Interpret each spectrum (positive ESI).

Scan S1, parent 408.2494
86.0963 = 100 C5H12N+, 199.1803 = 24 C11H23N2O+, 227.1750 = 17 C12H23N2O2+, 120.0807 = 10 C8H10N+, 70.0651 = 7 C4H8N+, 72.0807 = 5 C4H10N+, 84.0807 = 5 C5H10N+, 69.0699 = 4 C5H9+, 295.1645 = 4 C15H23N2O4+, 136.0757 = 4, 182.0809 = 4, 129.1019 = 3, 165.0544 = 2, 110.0711 = 2, 233.1645 = 1, 84.0443 = 1, 261.1596 = 1
Annotation?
Tentatively Leu-Ile-Tyr, CCC(C)C(NC(=O)C(N)CC(C)C)C(=O)NC(Cc1ccc(O)cc1)C(=O)O or a related isomer (C21H33N3O5, [M+H]+). Observed at 232 s.
Chance of each structure for C21H33N3O5 [M+H]+: Leu-Leu-Tyr, CC(C)CC(N)C(=O)NC(CC(C)C)C(=O)NC(Cc1ccc(O)cc1)C(=O)O: 0.16; Ile-Leu-Tyr, CCC(C)C(N)C(=O)NC(CC(C)C)C(=O)NC(Cc1ccc(O)cc1)C(=O)O: 0.09; Leu-Ile-Tyr, CCC(C)C(NC(=O)C(N)CC(C)C)C(=O)NC(Cc1ccc(O)cc1)C(=O)O: 0.06; Ile-Ile-Tyr, CCC(C)C(N)C(=O)NC(C(=O)NC(Cc1ccc(O)cc1)C(=O)O)C(C)CC: 0.04; not listed: 0.65

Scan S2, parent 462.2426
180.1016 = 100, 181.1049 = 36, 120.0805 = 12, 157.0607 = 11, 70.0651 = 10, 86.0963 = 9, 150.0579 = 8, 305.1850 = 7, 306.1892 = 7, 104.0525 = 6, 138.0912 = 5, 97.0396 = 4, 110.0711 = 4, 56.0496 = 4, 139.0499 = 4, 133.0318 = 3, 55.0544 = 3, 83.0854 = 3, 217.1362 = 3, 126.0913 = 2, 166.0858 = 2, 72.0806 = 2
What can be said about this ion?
Low-mass fragments fit 157.0607 C6H9N2O3+, 120.0805 C8H10N+, 86.0963 C5H12N+, 70.0651 C4H8N+. Tentative formulas, best first: C24H36N3O4S+ (score 0.10, explains 100%). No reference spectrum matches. Observed at 280 s.

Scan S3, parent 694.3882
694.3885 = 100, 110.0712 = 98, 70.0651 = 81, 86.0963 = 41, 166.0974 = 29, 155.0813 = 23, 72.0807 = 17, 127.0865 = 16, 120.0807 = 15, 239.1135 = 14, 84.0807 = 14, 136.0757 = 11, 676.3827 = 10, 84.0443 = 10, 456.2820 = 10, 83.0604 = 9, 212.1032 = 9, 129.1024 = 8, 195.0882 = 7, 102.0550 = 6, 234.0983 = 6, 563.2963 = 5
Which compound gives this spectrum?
Low-mass fragments fit 166.0974 C8H12N3O+, 155.0813 C7H11N2O2+, 136.0757 C8H10NO+, 129.1024 C6H13N2O+, 127.0865 C6H11N2O+, 120.0807 C8H10N+, 110.0712 C5H8N3+, 102.0550 C4H8NO2+, 86.0963 C5H12N+, 84.0807 C5H10N+, 84.0443 C4H6NO+, 83.0604 C4H7N2+, 72.0807 C4H10N+, 70.0651 C4H8N+. Possible markers: 120.0807 (phenylalanine immonium), 110.0712 (histidine immonium), 86.0963 (leucine or isoleucine immonium). No formula scored well. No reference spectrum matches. Observed at 234 s.

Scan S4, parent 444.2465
70.0650 = 100 C4H8N+, 86.0963 = 43 C5H12N+, 229.1542 = 42 C11H21N2O3+, 84.0807 = 19 C5H10N+, 72.0807 = 14 C4H10N+, 129.1020 = 10 C6H13N2O+, 217.1180 = 9 C9H17N2O4+, 126.0548 = 9 C6H8NO2+, 84.0443 = 9 C4H6NO+, 170.0921 = 7 C7H12N3O2+, 426.2337 = 7 C19H32N5O6+, 83.0602 = 7 C4H7N2+, 198.0871 = 7 C8H12N3O3+, 147.1125 = 7 C6H15N2O2+, 157.1332 = 6 C8H17N2O+, 130.0860 = 5 C6H12NO2+, 136.0755 = 4 C8H10NO+, 171.0763 = 4, 120.0805 = 4, 215.1384 = 4, 185.1279 = 4, 260.1955 = 4
Identity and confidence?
C19H34N5O7+; most likely C19H33N5O7 as [M+H]+. No structure assigned. Observed at 202 s.

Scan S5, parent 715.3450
136.0757 = 100 C8H10NO+, 70.0651 = 91 C4H8N+, 86.0964 = 88 C5H12N+, 159.0916 = 87 C10H11N2+, 237.1233 = 76 C12H17N2O3+, 72.0807 = 75 C4H10N+, 265.1177 = 71 C13H17N2O4+, 258.1603 = 53 C15H20N3O+, 130.0652 = 52 C9H8N+, 286.1544 = 50 C16H20N3O2+, 387.2014 = 41, 120.0806 = 40 C8H10N+, 144.0807 = 37 C10H10N+, 84.0807 = 36 C5H10N+, 132.0809 = 34 C9H10N+, 241.1333 = 31 C15H17N2O+, 186.1273 = 31 C13H16N+, 101.0708 = 28 C4H9N2O+, 187.0865 = 26 C11H11N2O+, 170.0599 = 21 C11H8NO+, 84.0442 = 21 C4H6NO+, 213.1378 = 20 C14H17N2+
What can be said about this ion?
Tentative composition C38H47N6O8+. Observed at 279 s.

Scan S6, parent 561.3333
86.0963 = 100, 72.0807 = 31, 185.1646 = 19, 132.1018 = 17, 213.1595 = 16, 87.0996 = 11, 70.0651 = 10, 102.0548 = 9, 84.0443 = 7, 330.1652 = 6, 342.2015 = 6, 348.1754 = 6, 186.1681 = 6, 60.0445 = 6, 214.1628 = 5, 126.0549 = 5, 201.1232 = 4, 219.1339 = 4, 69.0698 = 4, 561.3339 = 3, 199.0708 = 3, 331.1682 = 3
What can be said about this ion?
C25H46N5O9+; most likely C25H45N5O9 as [M+H]+. No structure assigned. The selected precursor is its M+1 isotope peak. Observed at 233 s.

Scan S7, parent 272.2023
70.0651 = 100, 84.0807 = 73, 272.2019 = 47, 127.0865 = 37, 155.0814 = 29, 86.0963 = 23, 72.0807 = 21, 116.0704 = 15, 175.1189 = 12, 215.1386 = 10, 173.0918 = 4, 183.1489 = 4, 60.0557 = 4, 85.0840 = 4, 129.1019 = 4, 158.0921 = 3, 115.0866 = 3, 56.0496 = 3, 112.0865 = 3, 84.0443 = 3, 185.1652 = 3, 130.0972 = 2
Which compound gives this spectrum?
Low-mass fragments fit 86.0963 C5H12N+, 84.0807 C5H10N+, 72.0807 C4H10N+, 70.0651 C4H8N+. Possible markers: 86.0963 (leucine or isoleucine immonium), 84.0807 (lysine or pipecolate immonium), 70.0651 (proline immonium). No formula scored well. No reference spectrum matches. Observed at 113 s.

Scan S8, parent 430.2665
86.0963 = 100 C5H12N+, 70.0651 = 34 C4H8N+, 84.0442 = 18 C4H6NO+, 83.0602 = 15 C4H7N2+, 186.0871 = 14 C7H12N3O3+, 412.2542 = 14 C19H34N5O5+, 196.1441 = 14 C10H18N3O+, 189.1231 = 12 C8H17N2O3+, 132.1018 = 12 C6H14NO2+, 299.1710 = 11 C13H23N4O4+, 72.0807 = 10 C4H10N+, 197.1281 = 9 C10H17N2O2+, 143.1176 = 9 C7H15N2O+, 203.0812 = 9 C11H11N2O2+, 141.0657 = 8 C6H9N2O2+, 214.1545 = 8 C10H20N3O2+, 229.1547 = 8 C11H21N2O3+, 157.0758 = 7 C10H9N2+, 242.1495 = 7 C11H20N3O3+, 245.1858 = 7 C12H25N2O3+, 84.0807 = 6 C5H10N+, 129.0658 = 6 C5H9N2O2+
What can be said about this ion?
Tentative composition C19H36N5O6+. Observed at 242 s.

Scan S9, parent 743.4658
86.0963 = 100 C5H12N+, 743.4670 = 95 precursor, 157.1334 = 49 C8H17N2O+, 70.0651 = 49 C4H8N+, 185.1283 = 45 C9H17N2O2+, 84.0807 = 23 C5H10N+, 72.0807 = 21 C4H10N+, 201.0867 = 19 C8H13N2O4+, 129.1021 = 14 C6H13N2O+, 256.1648 = 11 C12H22N3O3+, 102.0549 = 11 C4H8NO2+, 84.0442 = 11 C4H6NO+, 130.0861 = 10 C6H12NO2+, 147.1127 = 9 C6H15N2O2+, 173.0923 = 9 C7H13N2O3+, 155.0810 = 7 C7H11N2O2+, 110.0713 = 7 C5H8N3+, 314.1698 = 7 C14H24N3O5+, 185.1639 = 6 C10H21N2O+, 215.1391 = 6 C10H19N2O3+, 136.0757 = 5 C8H10NO+, 197.1289 = 4 C10H17N2O2+
Best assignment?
Tentative composition C34H63N8O10+. Observed at 230 s.

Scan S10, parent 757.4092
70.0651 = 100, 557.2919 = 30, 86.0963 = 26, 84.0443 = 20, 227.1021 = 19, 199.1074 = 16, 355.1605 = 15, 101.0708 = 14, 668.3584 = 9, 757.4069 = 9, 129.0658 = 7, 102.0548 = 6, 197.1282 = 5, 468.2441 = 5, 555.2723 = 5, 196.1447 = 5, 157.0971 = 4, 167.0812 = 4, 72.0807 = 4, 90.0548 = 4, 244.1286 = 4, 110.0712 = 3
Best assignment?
Low-mass fragments fit 129.0658 C5H9N2O2+, 102.0548 C4H8NO2+, 101.0708 C4H9N2O+, 86.0963 C5H12N+, 84.0443 C4H6NO+, 70.0651 C4H8N+. Possible markers: 86.0963 (leucine or isoleucine immonium), 84.0443 (glutamate or glutamine fragment), 70.0651 (proline immonium). No formula scored well. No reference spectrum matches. Observed at 237 s.

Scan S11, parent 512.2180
120.0807 = 100 C8H10N+, 74.0599 = 41 C3H8NO+, 234.1232 = 41 C12H16N3O2+, 70.0651 = 40 C4H8N+, 262.1184 = 31 C13H16N3O3+, 86.0963 = 30 C5H12N+, 251.1056 = 29, 110.0712 = 28 C5H8N3+, 130.0650 = 25 C9H8N+, 175.0864 = 21 C10H11N2O+, 72.0807 = 17 C4H10N+, 91.0542 = 14 C7H7+, 84.0807 = 13 C5H10N+, 56.0496 = 13 C3H6N+, 217.0972 = 11 C12H13N2O2+, 150.0579 = 11 C5H12NO2S+, 84.0443 = 11 C4H6NO+, 172.0755 = 10 C11H10NO+, 136.0757 = 10 C8H10NO+, 363.1654 = 9 C17H23N4O5+, 494.2060 = 9 C22H32N5O6S+, 245.0920 = 9
What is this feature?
Tentative composition C22H34N5O7S+. Observed at 235 s.
Chance of each structure for C22H33N5O7S [M+H]+: CSCCC(NC(=O)C(Cc1ccccc1)NC(=O)CNC(=O)CN)C(=O)NC(C(=O)O)C(C)O: 0.10; CSCCC(NC(=O)C(NC(=O)C(CC(N)=O)NC(=O)C(N)Cc1ccccc1)C(C)O)C(=O)O (in silico): 0.04; CSCCC(NC(=O)C(NC(=O)C(Cc1ccccc1)NC(=O)C(N)CC(N)=O)C(C)O)C(=O)O (in silico): 0.03; not listed: 0.83

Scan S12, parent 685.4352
685.4353 = 100 precursor, 86.0964 = 55 C5H12N+, 158.0924 = 29 C6H12N3O2+, 70.0651 = 26 C4H8N+, 186.0872 = 22 C7H12N3O3+, 72.0807 = 14 C4H10N+, 299.1710 = 12 C13H23N4O4+, 141.0658 = 10 C6H9N2O2+, 175.1191 = 9 C6H15N4O2+, 113.0711 = 6 C5H9N2O+, 87.0552 = 6 C3H7N2O+, 84.0808 = 6 C5H10N+, 99.0551 = 6 C4H7N2O+, 110.0713 = 5 C5H8N3+, 116.0706 = 4 C5H10NO2+, 142.0972 = 3 C6H12N3O+, 185.1653 = 3 C10H21N2O+, 129.1024 = 3 C6H13N2O+, 60.0558 = 3, 240.1343 = 3 C11H18N3O3+, 115.0503 = 3 C4H7N2O2+, 84.0443 = 3 C4H6NO+
Annotation?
Tentative composition C30H57N10O8+. Observed at 216 s.

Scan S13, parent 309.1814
126.0912 = 100 C7H12NO+, 83.0854 = 89 C6H11+, 291.1689 = 64 C16H23N2O3+, 166.0861 = 54 C9H12NO2+, 55.0544 = 51 C4H7+, 138.0912 = 19 C8H12NO+, 184.0967 = 16 C9H14NO3+, 291.1959 = 8, 81.0697 = 8 C6H9+, 95.0855 = 8 C7H11+, 79.0542 = 7 C6H7+, 136.0757 = 7 C8H10NO+, 93.0698 = 6 C7H9+, 107.0851 = 5 C8H11+, 273.1841 = 5, 91.0540 = 5 C7H7+, 67.0541 = 5 C5H7+, 109.0650 = 4 C7H9O+, 105.0698 = 4 C8H9+, 119.0854 = 3, 99.0801 = 3, 86.0962 = 3
Which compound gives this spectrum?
Tentative composition C16H25N2O4+. This spectrum alone may not be enough to confirm it. Observed at 269 s.

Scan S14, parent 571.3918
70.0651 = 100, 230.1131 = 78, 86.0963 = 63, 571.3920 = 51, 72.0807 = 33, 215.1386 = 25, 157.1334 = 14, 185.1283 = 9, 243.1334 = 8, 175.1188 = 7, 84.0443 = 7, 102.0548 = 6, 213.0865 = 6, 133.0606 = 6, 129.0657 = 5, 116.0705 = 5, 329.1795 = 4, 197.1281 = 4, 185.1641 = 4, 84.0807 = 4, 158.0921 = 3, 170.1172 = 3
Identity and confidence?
Low-mass fragments fit 157.1334 C8H17N2O+, 129.0657 C5H9N2O2+, 102.0548 C4H8NO2+, 86.0963 C5H12N+, 84.0443 C4H6NO+, 72.0807 C4H10N+, 70.0651 C4H8N+. Possible markers: 86.0963 (leucine or isoleucine immonium), 70.0651 (proline immonium). No formula scored well. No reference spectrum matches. Observed at 214 s.

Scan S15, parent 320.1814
86.0963 = 100 C5H12N+, 173.1283 = 96 C8H17N2O2+, 116.0705 = 46 C5H10NO2+, 60.0445 = 38 C2H6NO+, 201.1232 = 35 C9H17N2O3+, 189.0869 = 35 C7H13N2O4+, 74.0599 = 28 C3H8NO+, 120.0806 = 26 C8H10N+, 161.0920 = 18 C6H13N2O3+, 98.0599 = 13 C5H8NO+, 84.0807 = 13 C5H10N+, 302.1709 = 13 C13H24N3O5+, 143.0813 = 12 C6H11N2O2+, 128.1069 = 12 C7H14NO+, 132.1019 = 11 C6H14NO2+, 70.0652 = 11 C4H8N+, 87.0551 = 10 C3H7N2O+, 72.0806 = 10 C4H10N+, 110.0710 = 8 C5H8N3+, 56.0496 = 7 C3H6N+, 129.1021 = 7 C6H13N2O+, 120.0655 = 6 C4H10NO3+
Annotation?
Tentatively Ser-Thr-Ile, CCC(C)C(NC(=O)C(NC(=O)C(N)CO)C(C)O)C(=O)O or a related isomer (C13H25N3O6, [M+H]+). Observed at 163 s.
Chance of each structure for C13H25N3O6 [M+H]+: Ser-Thr-Ile, CCC(C)C(NC(=O)C(NC(=O)C(N)CO)C(C)O)C(=O)O: 0.25; Ser-Ile-Thr, CCC(C)C(NC(=O)C(N)CO)C(=O)NC(C(=O)O)C(C)O: 0.15; Ser-Thr-Leu, CC(C)CC(NC(=O)C(NC(=O)C(N)CO)C(C)O)C(=O)O: 0.03; Ser-Leu-Thr, CC(C)CC(NC(=O)C(N)CO)C(=O)NC(C(=O)O)C(C)O: 0.03; not listed: 0.54

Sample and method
Organism: Mus musculus
Acquired on: Q Exactive
Study: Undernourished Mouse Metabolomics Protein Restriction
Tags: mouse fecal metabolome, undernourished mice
